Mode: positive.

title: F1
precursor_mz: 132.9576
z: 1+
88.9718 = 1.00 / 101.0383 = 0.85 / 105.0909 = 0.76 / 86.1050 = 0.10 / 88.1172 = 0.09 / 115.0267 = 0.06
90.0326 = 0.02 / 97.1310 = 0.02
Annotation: Reads as inorganic or metal-containing ion. A better scan would help confirm this. (p = 0.74). Retention 10.4 min.

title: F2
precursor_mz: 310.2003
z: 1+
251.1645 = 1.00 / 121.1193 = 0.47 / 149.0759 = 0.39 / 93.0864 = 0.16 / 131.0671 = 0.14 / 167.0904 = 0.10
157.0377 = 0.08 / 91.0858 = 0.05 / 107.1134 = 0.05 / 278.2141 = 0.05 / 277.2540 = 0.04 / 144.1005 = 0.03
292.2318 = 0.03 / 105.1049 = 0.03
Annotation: Best ion formula, uncertain: C15H29NNaO4+. Another ion of the same compound would help confirm this. Some main peaks are unassigned, so the spectrum may be mixed. Retention 10.4 min.

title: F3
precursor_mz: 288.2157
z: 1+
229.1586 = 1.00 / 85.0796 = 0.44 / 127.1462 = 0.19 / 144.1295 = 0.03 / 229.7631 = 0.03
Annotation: Best ion formula, uncertain: C15H30NO4+. A better scan would help confirm this. Some main peaks are unassigned, so the spectrum may be mixed. Retention 10.4 min.

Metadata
Organism or sample type: Homo sapiens
Acquired on: LTQ Orbitrap Velos (Thermo Scientific)
Material: maternal plasma
Title: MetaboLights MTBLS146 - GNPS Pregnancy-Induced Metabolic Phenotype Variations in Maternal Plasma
Tags: Homo sapiens
